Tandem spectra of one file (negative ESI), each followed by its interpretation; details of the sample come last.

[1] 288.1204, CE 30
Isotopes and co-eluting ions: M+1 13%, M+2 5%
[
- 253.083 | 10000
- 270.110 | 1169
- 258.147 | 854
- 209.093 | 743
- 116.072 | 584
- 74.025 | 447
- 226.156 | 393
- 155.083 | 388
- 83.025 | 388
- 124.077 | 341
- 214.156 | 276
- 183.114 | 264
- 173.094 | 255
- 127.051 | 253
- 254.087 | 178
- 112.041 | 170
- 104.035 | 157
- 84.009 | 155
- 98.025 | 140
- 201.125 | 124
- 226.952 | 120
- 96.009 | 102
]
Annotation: Tentatively Asp-Gly-Val, CC(C)C(NC(=O)CNC(=O)C(N)CC(=O)O)C(=O)O or a related isomer (C11H19N3O6, [M-H]-). Confidence 0.67. RT 1.5 min.
Candidates for C11H19N3O6 [M-H]-, with the chance of each: 67% Asp-Gly-Val, CC(C)C(NC(=O)CNC(=O)C(N)CC(=O)O)C(=O)O | 33% not listed
Peak assignments: 270.110 = C11H16N3O5- | 253.083 = C11H13N2O5- | 209.093 = C10H13N2O3- | 116.072 = C5H10NO2- | 74.025 = C2H4NO2-

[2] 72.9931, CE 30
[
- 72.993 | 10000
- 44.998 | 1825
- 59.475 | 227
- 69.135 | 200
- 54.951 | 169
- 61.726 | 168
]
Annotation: Ion C2HO3-, likely [M-H]- of C2H2O3; structure open. A better scan would help confirm this. Confidence 0.71. RT 1.5 min.
Candidates for C2H2O3 [M-H]-, with the chance of each: 38% glyoxylate, O=CC(=O)O | 4% 3-hydroxyoxiran-2-one, O=C1OC1O | 4% 2,4-dioxabicyclo[1.1.0]butan-1-ol, OC12OC1O2 | 54% not listed
Peak assignments: 72.993 = C2HO3- precursor | 44.998 = CHO2-

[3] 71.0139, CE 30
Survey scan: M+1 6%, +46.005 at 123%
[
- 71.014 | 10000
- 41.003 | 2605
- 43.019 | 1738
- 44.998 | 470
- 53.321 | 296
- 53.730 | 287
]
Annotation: Ion C3H3O2-, likely [M-H]- of C3H4O2; structure open. Confidence 0.95. RT 1.6 min.
Candidates for C3H4O2 [M-H]-, with the chance of each: 36% Acrylic acid, C=CC(=O)O | 64% not listed
Peak assignments: 71.014 = C3H3O2- precursor | 44.998 = CHO2- | 43.019 = C2H3O- | 41.003 = C2HO-

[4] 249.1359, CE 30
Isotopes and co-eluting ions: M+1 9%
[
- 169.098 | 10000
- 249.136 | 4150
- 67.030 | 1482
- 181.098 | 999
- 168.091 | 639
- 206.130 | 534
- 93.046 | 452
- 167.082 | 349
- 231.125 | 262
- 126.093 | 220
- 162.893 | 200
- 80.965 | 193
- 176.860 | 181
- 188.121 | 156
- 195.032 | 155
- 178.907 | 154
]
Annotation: Tentatively Cyclo(histidyl-leucyl), CC(C)CC1NC(=O)C(Cc2cnc[nH]2)NC1=O or a related isomer (C12H18N4O2, [M-H]-). Confidence 0.66. RT 1.5 min.
Candidates for C12H18N4O2 [M-H]-, with the chance of each: 66% Cyclo(histidyl-leucyl), CC(C)CC1NC(=O)C(Cc2cnc[nH]2)NC1=O | 34% not listed
Peak assignments: 249.136 = C12H17N4O2- precursor | 206.130 = C11H16N3O- | 181.098 = C9H13N2O2- | 169.098 = C8H13N2O2- | 93.046 = C5H5N2- | 67.030 = C3H3N2-

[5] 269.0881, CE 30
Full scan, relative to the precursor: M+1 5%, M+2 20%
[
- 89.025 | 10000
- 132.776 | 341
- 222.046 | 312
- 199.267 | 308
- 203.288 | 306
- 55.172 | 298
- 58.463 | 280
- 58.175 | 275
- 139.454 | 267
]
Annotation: Composition C9H17O9-; not identified further. A better scan would help confirm this. Confidence 0.96. RT 1.6 min.
Peak assignments: 89.025 = C3H5O3-

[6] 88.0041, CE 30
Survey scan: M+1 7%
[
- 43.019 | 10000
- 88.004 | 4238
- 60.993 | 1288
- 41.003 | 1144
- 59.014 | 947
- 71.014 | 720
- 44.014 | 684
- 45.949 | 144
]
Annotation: Composition C2H2NO3-; not identified further. Some main peaks are unassigned, so the spectrum may be mixed. RT 1.5 min.

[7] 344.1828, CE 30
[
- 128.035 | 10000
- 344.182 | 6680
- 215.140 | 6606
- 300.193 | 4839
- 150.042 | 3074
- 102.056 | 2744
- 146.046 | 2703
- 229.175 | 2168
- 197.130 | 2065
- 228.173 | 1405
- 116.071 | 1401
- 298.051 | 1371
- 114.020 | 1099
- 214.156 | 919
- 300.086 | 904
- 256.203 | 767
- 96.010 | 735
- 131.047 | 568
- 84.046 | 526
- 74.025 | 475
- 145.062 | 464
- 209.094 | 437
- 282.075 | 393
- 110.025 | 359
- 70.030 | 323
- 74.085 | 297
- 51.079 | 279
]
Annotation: Best ion formula, uncertain: C15H26N3O6-. Confidence 0.51. RT 1.6 min.
Peak assignments: 344.182 = C15H26N3O6- precursor | 300.193 = C14H26N3O4- | 256.203 = C13H26N3O2- | 228.173 = C11H22N3O2- | 215.140 = C10H19N2O3- | 214.156 = C10H20N3O2- | 209.094 = C10H13N2O3- | 197.130 = C10H17N2O2- | 146.046 = C5H8NO4- | 145.062 = C5H9N2O3- | 131.047 = C4H7N2O3- | 128.035 = C5H6NO3- | 116.071 = C5H10NO2- | 114.020 = C4H4NO3- | 102.056 = C4H8NO2- | 96.010 = C4H2NO2- | 84.046 = C4H6NO- | 74.025 = C2H4NO2-

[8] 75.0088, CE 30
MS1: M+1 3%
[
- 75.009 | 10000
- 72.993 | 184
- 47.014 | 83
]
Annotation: Composition C2H3O3-; not identified further. Possibly formed in the source. RT 1.5 min.

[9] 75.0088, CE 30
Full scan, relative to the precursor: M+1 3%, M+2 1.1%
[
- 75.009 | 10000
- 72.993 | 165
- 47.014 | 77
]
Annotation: Composition C2H3O3-; not identified further. Possibly formed in the source. RT 1.6 min.

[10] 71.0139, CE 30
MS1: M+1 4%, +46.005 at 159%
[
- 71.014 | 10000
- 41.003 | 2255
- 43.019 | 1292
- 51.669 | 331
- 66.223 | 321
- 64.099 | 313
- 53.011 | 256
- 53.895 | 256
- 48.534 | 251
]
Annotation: Best ion formula, uncertain: C3H3O2-. Confidence 0.80. RT 1.5 min.
Candidates for C3H4O2 [M-H]-, with the chance of each: 11% Acrylic acid, C=CC(=O)O | 89% not listed
Peak assignments: 71.014 = C3H3O2- precursor | 43.019 = C2H3O- | 41.003 = C2HO-

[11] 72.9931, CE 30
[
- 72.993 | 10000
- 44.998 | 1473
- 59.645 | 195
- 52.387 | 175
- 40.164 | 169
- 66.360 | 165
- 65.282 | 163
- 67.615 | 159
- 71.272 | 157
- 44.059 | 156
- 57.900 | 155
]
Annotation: Composition C2HO3-; not identified further. Possibly formed in the source. RT 1.6 min.

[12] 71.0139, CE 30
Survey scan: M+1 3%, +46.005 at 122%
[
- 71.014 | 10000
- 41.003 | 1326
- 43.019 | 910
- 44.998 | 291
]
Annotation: Tentatively Acrylic acid, C=CC(=O)O (C3H4O2, [M-H]-). Confidence 0.59. RT 1.5 min.
Candidates for C3H4O2 [M-H]-, with the chance of each: 59% Acrylic acid, C=CC(=O)O | 41% not listed
Peak assignments: 71.014 = C3H3O2- precursor | 44.998 = CHO2- | 43.019 = C2H3O- | 41.003 = C2HO-

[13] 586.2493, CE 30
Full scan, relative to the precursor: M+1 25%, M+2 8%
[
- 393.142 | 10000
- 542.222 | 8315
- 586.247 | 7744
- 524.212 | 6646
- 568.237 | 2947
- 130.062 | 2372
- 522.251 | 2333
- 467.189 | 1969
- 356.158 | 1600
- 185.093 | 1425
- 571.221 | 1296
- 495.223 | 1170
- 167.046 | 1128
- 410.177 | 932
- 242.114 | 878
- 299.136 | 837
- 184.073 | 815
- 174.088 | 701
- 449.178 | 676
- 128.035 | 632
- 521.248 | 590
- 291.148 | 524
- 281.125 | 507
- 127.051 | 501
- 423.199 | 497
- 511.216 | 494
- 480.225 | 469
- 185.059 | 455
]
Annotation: Small ions: 174.088 C6H12N3O3-, 128.035 C5H6NO3-, 127.051 C5H7N2O2-. Candidate ion formulas, none certain: C24H40N7O6S2- (score 0.22, explains 93%). RT 1.5 min.

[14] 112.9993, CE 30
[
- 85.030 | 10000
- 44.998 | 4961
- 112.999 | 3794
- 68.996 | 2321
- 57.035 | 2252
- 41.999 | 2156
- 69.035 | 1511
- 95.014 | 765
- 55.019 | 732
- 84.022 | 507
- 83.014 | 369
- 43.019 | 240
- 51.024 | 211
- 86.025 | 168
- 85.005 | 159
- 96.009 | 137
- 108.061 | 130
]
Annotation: Ion C3HN2O3-, likely [M-H]- of C3H2N2O3; structure open. Some main peaks are unassigned, so the spectrum may be mixed. The spectrum may be mixed. RT 1.5 min.

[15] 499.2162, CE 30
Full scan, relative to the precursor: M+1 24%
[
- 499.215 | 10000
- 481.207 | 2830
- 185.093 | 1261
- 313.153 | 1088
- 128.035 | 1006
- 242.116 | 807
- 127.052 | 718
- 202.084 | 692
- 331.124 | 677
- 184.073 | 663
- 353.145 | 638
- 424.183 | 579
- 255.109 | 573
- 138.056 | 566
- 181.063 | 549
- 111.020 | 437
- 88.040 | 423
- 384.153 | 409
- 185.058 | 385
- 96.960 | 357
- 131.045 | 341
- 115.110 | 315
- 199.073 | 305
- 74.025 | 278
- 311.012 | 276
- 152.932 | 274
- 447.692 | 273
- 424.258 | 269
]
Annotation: Ion C20H31N6O9-, likely [M-H]- of C20H32N6O9; structure open. Confidence 0.95. RT 1.6 min.
Peak assignments: 499.215 = C20H31N6O9- precursor | 424.183 = C18H26N5O7- | 384.153 = C15H22N5O7- | 313.153 = C13H21N4O5- | 255.109 = C9H19O8- | 242.116 = C12H18O5-• | 202.084 = C7H12N3O4- | 199.073 = C8H11N2O4- | 185.093 = C8H13N2O3- | 184.073 = C7H10N3O3- | 181.063 = C8H9N2O3- | 138.056 = C7H8NO2- | 128.035 = C5H6NO3- | 127.052 = C5H7N2O2- | 111.020 = C4H3N2O2- | 88.040 = C3H6NO2- | 74.025 = C2H4NO2-

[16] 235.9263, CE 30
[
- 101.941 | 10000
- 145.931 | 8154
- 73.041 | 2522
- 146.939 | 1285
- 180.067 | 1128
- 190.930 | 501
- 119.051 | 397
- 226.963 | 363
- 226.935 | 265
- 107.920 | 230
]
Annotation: Likely inorganic or metal-containing ion. Confidence 0.80. RT 1.5 min.

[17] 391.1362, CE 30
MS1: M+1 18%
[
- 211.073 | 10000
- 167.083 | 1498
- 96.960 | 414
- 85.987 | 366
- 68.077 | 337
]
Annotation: Best ion formula, uncertain: C15H23N2O10-. Likely class: Carboxylic acids and derivatives. Confidence 0.83. RT 1.5 min.
Peak assignments: 211.073 = C9H11N2O4- | 167.083 = C8H11N2O2-

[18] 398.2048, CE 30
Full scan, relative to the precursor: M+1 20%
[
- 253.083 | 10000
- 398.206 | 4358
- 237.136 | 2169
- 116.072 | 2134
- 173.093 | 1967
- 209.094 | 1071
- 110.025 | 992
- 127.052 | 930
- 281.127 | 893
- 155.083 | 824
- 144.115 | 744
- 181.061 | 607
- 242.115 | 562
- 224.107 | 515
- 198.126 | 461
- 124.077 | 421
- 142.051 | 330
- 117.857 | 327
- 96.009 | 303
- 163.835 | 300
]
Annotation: Candidate ion formulas, none certain: C17H28N5O6- (score 0.74, explains 83%). The first would be C17H29N5O6 as [M-H]-. Under C17H28N5O6-: fragments: 253.083 C11H13N2O5-, 242.115 C10H16N3O4-, 237.136 C11H17N4O2-, 209.094 C10H13N2O3-, 198.126 C9H16N3O2-, 181.061 C8H9N2O3-, 173.093 C7H13N2O3-, 155.083 C7H11N2O2-, 144.115 C6H14N3O-, 127.052 C5H7N2O2-, 124.077 C7H10NO-, 116.072 C5H10NO2-, 110.025 C5H4NO2-. RT 1.6 min.

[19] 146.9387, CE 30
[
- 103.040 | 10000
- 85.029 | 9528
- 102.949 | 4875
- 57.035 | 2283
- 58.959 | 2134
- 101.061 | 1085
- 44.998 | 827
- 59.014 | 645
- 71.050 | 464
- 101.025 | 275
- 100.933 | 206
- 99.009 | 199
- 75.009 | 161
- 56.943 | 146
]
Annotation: Likely iron adduct ion: FeC2H3O4-. A better scan would help confirm this. Confidence 0.95. The spectrum may be mixed. RT 1.6 min.

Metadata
Source: Lacticaseibacillus casei
Instrument: Thermo Orbitrap Exploris 120
Time: 2 hours
Material: bacterial cells
Genotype: evolved strain
Method: negative ion mode, reversed phase
Treatment: hydrogen peroxide oxidative stress
Dose: 1.5 mM
Medium: MRS
Study: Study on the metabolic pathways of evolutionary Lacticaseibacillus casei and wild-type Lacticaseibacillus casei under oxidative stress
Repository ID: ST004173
